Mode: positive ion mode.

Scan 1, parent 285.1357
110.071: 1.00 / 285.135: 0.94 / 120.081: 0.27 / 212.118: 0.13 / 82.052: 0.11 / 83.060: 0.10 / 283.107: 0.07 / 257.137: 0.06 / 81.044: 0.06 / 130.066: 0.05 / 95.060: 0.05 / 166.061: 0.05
Likely CYCLO(-HIS-PHE), O=C1NC(Cc2cnc[nH]2)C(=O)NC1Cc1ccccc1 or a close isomer (C15H16N4O2, [M+H]+). Likely class: Carboxylic acids and derivatives. Elutes at 1.2 min.
Assigned peaks: 81.044 C4H5N2+; 83.060 C4H7N2+; 95.060 C5H7N2+; 110.071 C5H8N3+; 120.081 C8H10N+; 130.066 C9H8N+; 166.061 C7H8N3O2+; 212.118 C13H14N3+ loss of C2H3NO2; 285.135 precursor
Chance of each structure: 71% CYCLO(-HIS-PHE), O=C1NC(Cc2cnc[nH]2)C(=O)NC1Cc1ccccc1 as [M+H]+; 9% Phe-his, NC(Cc1ccccc1)C(=O)NC(Cc1cnc[nH]1)C(=O)O as [M+H-H2O]+; 20% not listed

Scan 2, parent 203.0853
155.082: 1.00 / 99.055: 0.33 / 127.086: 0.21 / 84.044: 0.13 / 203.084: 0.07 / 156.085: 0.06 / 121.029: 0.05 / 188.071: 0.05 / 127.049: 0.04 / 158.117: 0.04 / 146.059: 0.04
Likely formula C8H14N2O2S ([M+H]+, ion C8H15N2O2S+). Elutes at 1.2 min.
Assigned peaks: 84.044 C4H6NO+; 99.055 C4H7N2O+; 127.049 C5H7N2O2+ loss of C3H8S; 127.086 C6H11N2O+ loss of C2H4OS; 155.082 C7H11N2O2+ loss of CH4S; 203.084 precursor
Chance of each structure for C8H14N2O2S [M+H]+: 16% 3-methyl-6-(2-methylsulfanylethyl)piperazine-2,5-dione, CSCCC1NC(=O)C(C)NC1=O (in silico); 84% not listed

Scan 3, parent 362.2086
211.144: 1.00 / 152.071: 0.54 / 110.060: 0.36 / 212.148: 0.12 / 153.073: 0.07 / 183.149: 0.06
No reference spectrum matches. Ranked ion formulas (unconfirmed): C19H28N3O4+, score 0.75. If right, neutral C19H27N3O4, [M+H]+. Under C19H28N3O4+: assigned ions: 211.144 C11H19N2O2+, 183.149 C10H19N2O+, 152.071 C8H10NO2+, 110.060 C6H8NO+. Elutes at 1.7 min.

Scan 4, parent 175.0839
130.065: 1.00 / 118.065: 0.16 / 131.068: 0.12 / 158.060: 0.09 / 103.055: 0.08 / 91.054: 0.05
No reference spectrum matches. No confident formula. Elutes at 3.2 min.

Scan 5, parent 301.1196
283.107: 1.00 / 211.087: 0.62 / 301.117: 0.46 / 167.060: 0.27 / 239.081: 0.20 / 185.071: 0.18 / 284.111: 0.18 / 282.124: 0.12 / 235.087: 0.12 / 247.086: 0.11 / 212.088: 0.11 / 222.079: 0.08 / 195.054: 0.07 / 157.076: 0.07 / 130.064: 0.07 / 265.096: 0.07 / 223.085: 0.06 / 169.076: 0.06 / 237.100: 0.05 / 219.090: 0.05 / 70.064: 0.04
Tentatively 3,4,5-trihydroxy-1-(9H-pyrido[3,4-b]indol-1-yl)pentan-1-one, O=C(CC(O)C(O)CO)c1nccc2c1[nH]c1ccccc12 (C16H16N2O4, [M+H]+). Elutes at 3.9 min.
Assigned peaks: 130.064 C9H8N+; 157.076 C10H9N2+; 167.060 C11H7N2+; 169.076 C11H9N2+; 185.071 C11H9N2O+; 195.054 C12H7N2O+; 211.087 C13H11N2O+ loss of C3H6O3; 235.087 C15H11N2O+ loss of CH6O3; 239.081 C14H11N2O2+ loss of C2H6O2; 247.086 C16H11N2O+ loss of 3 H2O; 265.096 C16H13N2O2+ loss of 2 H2O; 283.107 C16H15N2O3+ loss of H2O; 301.117 precursor
Chance of each structure for C16H16N2O4 [M+H]+: 55% 3,4,5-trihydroxy-1-(9H-pyrido[3,4-b]indol-1-yl)pentan-1-one, O=C(CC(O)C(O)CO)c1nccc2c1[nH]c1ccccc12; 4% 3,4,5-trihydroxy-2-(9H-pyrido[3,4-b]indol-1-yl)pentanal, O=CC(c1nccc2c1[nH]c1ccccc12)C(O)C(O)CO; 41% not listed

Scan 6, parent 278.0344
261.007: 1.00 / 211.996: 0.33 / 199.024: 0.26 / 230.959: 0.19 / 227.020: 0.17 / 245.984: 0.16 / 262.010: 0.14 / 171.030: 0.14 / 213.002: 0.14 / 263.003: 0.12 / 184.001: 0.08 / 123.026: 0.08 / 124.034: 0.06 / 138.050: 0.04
Tentative composition C10H16NO2S3+. This ion alone may not settle the call. Elutes at 4.6 min.
Assigned peaks: 123.026 C7H7S+; 171.030 C8H11S2+; 199.024 C9H11OS2+ loss of CH5NOS; 227.020 C10H11O2S2+ loss of H5NS; 245.984 C9H10O2S3+•; 261.007 C10H13O2S3+ loss of NH3

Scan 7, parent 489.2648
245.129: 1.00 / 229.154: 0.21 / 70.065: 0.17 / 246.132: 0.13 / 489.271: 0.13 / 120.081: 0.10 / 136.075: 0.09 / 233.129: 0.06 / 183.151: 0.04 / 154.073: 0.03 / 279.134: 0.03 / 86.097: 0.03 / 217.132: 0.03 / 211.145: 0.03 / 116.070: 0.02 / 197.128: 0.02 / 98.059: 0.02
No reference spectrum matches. No confident formula. By mass alone: 136.075 C8H10NO+, 120.081 C8H10N+, 70.065 C4H8N+. Often a marker: 70.065 (proline immonium); isomers are possible. Elutes at 4.7 min.

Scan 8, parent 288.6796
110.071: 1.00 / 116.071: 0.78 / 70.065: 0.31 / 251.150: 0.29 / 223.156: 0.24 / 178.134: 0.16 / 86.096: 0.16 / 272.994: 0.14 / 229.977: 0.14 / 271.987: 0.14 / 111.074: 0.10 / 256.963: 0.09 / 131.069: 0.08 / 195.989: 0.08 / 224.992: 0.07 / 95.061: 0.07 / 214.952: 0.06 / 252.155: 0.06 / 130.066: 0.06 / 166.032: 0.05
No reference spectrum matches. No confident formula. By mass alone: 86.096 C5H12N+, 70.065 C4H8N+. Often a marker: 86.096 (leucine or isoleucine immonium), 70.065 (proline immonium); isomers are possible. Elutes at 5.1 min.

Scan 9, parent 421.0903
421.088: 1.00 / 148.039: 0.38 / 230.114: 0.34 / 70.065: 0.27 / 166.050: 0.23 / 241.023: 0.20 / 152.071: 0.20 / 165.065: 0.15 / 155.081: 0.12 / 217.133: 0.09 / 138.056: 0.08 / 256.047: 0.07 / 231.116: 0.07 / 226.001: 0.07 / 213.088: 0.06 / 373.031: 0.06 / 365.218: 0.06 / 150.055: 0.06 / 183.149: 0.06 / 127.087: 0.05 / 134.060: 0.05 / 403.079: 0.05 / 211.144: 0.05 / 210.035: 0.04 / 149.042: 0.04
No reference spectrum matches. No confident formula. Precursor loses H2O to 403.079. By mass alone: 155.081 C7H11N2O2+, 127.087 C6H11N2O+, 70.065 C4H8N+. Often a marker: 70.065 (proline immonium); isomers are possible. Elutes at 5.4 min.

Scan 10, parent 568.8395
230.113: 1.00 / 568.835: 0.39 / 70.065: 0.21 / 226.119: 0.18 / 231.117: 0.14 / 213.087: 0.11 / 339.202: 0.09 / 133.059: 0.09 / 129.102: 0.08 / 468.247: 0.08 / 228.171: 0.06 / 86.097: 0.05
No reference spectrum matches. No confident formula. By mass alone: 129.102 C6H13N2O+, 86.097 C5H12N+, 70.065 C4H8N+. Often a marker: 70.065 (proline immonium); isomers are possible. Elutes at 5.5 min.

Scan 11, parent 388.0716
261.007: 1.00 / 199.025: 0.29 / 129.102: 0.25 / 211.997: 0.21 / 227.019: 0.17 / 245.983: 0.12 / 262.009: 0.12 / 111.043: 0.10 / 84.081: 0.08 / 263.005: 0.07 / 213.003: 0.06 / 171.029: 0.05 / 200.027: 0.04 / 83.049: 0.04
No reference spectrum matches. No confident formula. By mass alone: 129.102 C6H13N2O+, 84.081 C5H10N+. Elutes at 5.6 min.

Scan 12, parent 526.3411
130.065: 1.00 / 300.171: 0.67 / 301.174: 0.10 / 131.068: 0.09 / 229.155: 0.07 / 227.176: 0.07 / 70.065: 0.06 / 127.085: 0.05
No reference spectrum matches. No confident formula. By mass alone: 130.065 C9H8N+, 70.065 C4H8N+. Often a marker: 130.065 (indole methylene); isomers are possible. Elutes at 5.8 min.

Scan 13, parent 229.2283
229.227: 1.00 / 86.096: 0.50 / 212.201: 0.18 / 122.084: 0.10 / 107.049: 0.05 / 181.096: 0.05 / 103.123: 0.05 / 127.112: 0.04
[M+H]+ of C13H28N2O; a weak lead is N-(5-aminopentyl)octanamide, CCCCCCCC(=O)NCCCCCN or something close to it. The candidate was generated in silico. Likely class: Carboximidic acids and derivatives. Elutes at 6.0 min.
Assigned peaks: 86.096 C5H12N+; 103.123 C5H15N2+; 127.112 C8H15O+; 212.201 C13H26NO+ loss of NH3; 229.227 precursor
Chance of each structure for C13H28N2O [M+H]+: 70% N-(5-aminopentyl)octanamide, CCCCCCCC(=O)NCCCCCN (in silico); 30% not listed

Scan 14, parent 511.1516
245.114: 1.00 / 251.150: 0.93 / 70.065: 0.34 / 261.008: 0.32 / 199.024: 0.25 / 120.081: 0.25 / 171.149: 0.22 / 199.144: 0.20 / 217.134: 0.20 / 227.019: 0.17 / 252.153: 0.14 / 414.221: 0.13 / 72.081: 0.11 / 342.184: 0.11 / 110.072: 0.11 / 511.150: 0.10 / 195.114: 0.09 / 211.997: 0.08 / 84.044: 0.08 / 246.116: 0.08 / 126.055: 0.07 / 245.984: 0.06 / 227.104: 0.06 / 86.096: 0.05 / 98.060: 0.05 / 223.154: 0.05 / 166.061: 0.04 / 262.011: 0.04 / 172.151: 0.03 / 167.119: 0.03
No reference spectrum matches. No confident formula. By mass alone: 171.149 C9H19N2O+, 126.055 C6H8NO2+, 120.081 C8H10N+, 110.072 C5H8N3+, 86.096 C5H12N+, 84.044 C4H6NO+, 72.081 C4H10N+, 70.065 C4H8N+. Often a marker: 120.081 (phenylalanine immonium), 70.065 (proline immonium); isomers are possible. Elutes at 6.2 min.

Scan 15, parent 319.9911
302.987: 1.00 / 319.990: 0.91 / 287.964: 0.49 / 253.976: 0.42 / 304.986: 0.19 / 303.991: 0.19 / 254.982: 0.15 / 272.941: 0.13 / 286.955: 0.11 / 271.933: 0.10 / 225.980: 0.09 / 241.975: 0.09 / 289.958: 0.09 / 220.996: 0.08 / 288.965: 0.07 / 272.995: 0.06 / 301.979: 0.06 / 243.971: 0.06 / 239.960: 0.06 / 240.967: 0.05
Likely inorganic or metal-containing ion. Elutes at 6.2 min.

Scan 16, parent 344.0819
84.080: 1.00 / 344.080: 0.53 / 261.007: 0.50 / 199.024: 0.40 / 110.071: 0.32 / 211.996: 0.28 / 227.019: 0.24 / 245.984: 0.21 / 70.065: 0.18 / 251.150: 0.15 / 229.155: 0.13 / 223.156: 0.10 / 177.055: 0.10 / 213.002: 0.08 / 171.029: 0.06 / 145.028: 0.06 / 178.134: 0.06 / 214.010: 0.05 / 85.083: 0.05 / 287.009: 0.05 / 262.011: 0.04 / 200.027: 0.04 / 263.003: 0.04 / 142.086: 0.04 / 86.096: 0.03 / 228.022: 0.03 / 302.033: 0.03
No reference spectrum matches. No confident formula. By mass alone: 171.029 C7H7O5+, 84.080 C5H10N+, 70.065 C4H8N+. Often a marker: 84.080 (lysine or pipecolate immonium), 70.065 (proline immonium); isomers are possible. Elutes at 6.4 min.

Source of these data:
Organism or sample type: Burkholderia
Instrument: impact
Run details: extract: ethyl acetate; genotype: wild type; medium: LB; strain: Burkholderia cenocepacia J2315
Study: Burkholderia trimethoprim LB
